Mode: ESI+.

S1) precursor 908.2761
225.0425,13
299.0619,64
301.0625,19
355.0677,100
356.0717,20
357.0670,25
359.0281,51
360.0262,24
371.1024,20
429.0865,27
Reads as siloxane background ion. Elutes at 694 s.

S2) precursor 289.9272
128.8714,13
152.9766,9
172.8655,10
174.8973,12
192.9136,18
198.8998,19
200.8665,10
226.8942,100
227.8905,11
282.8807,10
Reads as inorganic or metal-containing ion. Elutes at 766 s.

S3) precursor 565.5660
281.2947,14 (C18H37N2+)
282.2797,98 (C18H36NO+)
283.2807,22
284.2865,3
299.3065,10 (C18H39N2O+)
309.3258,15 (C20H41N2+)
310.3089,100 (C20H40NO+)
311.3124,17
327.3375,10 (C20H43N2O+)
328.3492,3
Likely N-[2-(hexadecanoylamino)ethyl]octadecanamide, CCCCCCCCCCCCCCCCCC(=O)NCCNC(=O)CCCCCCCCCCCCCCC or a close isomer (C36H72N2O2, [M+H]+). Class: Fatty Acyls. Elutes at 688 s.
Chance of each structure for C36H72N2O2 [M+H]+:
N-[2-(hexadecanoylamino)ethyl]octadecanamide, CCCCCCCCCCCCCCCCCC(=O)NCCNC(=O)CCCCCCCCCCCCCCC (73%)
other (27%)

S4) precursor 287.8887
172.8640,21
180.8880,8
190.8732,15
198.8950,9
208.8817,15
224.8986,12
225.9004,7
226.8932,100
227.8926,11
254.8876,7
Reads as inorganic or metal-containing ion. Elutes at 753 s.

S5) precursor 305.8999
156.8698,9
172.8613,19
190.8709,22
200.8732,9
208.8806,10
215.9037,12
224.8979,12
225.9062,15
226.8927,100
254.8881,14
Reads as inorganic or metal-containing ion. Elutes at 751 s.

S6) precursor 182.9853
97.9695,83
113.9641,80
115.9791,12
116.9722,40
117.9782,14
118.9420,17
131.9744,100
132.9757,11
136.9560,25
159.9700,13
Reads as inorganic or metal-containing ion. Elutes at 756 s.

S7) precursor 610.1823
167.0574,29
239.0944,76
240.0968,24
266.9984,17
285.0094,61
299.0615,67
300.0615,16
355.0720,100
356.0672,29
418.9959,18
Reads as siloxane background ion. Elutes at 669 s.

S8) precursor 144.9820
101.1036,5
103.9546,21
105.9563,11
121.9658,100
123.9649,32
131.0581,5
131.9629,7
Reads as inorganic or metal-containing ion. Elutes at 734 s.

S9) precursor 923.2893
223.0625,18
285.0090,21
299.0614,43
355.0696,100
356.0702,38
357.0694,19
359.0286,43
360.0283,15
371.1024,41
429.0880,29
Reads as siloxane background ion. Elutes at 717 s.

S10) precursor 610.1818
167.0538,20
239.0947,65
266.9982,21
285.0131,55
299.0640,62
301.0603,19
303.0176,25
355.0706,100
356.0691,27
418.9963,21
Reads as siloxane background ion. This scan alone may not settle the call. Elutes at 707 s.

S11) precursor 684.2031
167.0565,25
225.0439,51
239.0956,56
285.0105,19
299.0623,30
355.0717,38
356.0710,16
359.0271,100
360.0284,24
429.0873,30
Reads as siloxane background ion. Elutes at 707 s.

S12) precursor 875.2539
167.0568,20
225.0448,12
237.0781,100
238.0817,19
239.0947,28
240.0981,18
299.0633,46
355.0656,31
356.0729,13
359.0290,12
Reads as siloxane background ion. This scan alone may not settle the call. Elutes at 708 s.

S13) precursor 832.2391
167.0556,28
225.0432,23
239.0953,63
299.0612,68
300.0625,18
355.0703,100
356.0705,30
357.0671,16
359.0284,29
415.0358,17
Reads as siloxane background ion. Elutes at 705 s.

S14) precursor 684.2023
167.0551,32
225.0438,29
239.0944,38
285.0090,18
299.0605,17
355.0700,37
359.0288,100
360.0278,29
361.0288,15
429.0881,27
Reads as siloxane background ion. Elutes at 807 s.

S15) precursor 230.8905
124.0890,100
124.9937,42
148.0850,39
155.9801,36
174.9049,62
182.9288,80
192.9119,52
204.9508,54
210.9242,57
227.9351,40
Reads as inorganic or metal-containing ion. Elutes at 763 s.

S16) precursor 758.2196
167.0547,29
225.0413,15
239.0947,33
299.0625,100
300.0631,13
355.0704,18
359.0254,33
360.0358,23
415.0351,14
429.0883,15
Reads as siloxane background ion. Elutes at 695 s.

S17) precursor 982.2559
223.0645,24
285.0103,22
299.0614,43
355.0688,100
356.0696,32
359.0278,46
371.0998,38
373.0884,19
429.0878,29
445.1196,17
Reads as siloxane background ion. Elutes at 717 s.

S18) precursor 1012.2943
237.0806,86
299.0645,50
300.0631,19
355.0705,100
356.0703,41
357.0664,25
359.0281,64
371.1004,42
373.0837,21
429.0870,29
Reads as siloxane background ion. Elutes at 715 s.

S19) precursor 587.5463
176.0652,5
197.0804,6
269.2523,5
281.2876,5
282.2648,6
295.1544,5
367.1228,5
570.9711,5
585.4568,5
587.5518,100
Ion formula C36H72N2NaO2+; adduct and structure open. This ion alone may not settle the call. Elutes at 685 s.

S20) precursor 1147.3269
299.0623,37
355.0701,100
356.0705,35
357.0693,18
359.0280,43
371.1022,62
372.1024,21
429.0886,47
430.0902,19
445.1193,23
Reads as siloxane background ion. Elutes at 730 s.

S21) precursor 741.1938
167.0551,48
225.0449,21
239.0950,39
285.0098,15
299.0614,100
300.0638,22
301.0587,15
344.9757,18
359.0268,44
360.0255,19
Reads as siloxane background ion. Elutes at 756 s.

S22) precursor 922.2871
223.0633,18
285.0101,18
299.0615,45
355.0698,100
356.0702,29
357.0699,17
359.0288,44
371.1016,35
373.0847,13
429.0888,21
Reads as siloxane background ion. Elutes at 720 s.

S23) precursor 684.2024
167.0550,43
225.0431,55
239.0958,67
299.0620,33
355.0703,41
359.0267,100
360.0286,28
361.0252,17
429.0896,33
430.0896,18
Reads as siloxane background ion. Elutes at 673 s.

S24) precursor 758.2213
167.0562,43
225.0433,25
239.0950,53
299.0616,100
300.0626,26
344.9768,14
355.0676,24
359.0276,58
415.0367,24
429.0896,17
Reads as siloxane background ion. Elutes at 839 s.

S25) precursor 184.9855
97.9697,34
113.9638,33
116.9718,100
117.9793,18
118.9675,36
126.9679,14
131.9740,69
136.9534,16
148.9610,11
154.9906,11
Reads as inorganic or metal-containing ion. Elutes at 748 s.

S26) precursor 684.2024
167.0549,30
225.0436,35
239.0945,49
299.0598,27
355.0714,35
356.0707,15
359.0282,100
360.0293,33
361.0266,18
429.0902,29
Reads as siloxane background ion. Elutes at 731 s.

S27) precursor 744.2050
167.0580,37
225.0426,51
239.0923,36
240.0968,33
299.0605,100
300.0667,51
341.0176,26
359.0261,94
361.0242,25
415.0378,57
Reads as siloxane background ion. Elutes at 679 s.

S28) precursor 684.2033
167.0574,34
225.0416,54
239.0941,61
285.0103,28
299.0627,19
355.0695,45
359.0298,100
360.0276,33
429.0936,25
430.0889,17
Reads as siloxane background ion. Elutes at 841 s.

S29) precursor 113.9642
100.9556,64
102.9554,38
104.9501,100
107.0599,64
Reads as inorganic or metal-containing ion. Elutes at 747 s.

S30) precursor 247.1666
107.0611,9 (C6H7N2+)
124.0870,100 (C6H10N3+)
125.0901,11
148.0876,28 (C8H10N3+)
149.0896,3
165.1122,7
Ion formula probably C12H19N6+. Elutes at 736 s.

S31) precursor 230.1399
107.0593,7 (C6H7N2+)
108.0667,6
124.0877,29 (C6H10N3+)
148.0872,58 (C8H10N3+)
149.0812,22 (C7H9N4+)
171.0966,7
172.0886,17
189.1129,24 (C10H13N4+)
190.1178,5
230.1401,100 (C12H16N5+ (precursor))
Ion formula C12H16N5+; adduct and structure open. Class: Diazines. This scan alone may not settle the call. Elutes at 737 s.

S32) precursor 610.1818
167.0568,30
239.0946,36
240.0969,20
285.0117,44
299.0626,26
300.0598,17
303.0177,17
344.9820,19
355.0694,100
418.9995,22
Reads as siloxane background ion. Elutes at 764 s.

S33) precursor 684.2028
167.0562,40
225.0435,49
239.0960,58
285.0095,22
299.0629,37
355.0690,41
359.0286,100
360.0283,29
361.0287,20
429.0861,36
Reads as siloxane background ion. Elutes at 775 s.

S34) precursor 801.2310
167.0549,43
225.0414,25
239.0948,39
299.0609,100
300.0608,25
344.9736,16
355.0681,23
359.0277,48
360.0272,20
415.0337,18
Reads as siloxane background ion. Elutes at 701 s.

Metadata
Mass spectrometer: maXis
Sample: run type: blank; method: C18 reversed phase LC, maXis Q-TOF, ESI positive
Study: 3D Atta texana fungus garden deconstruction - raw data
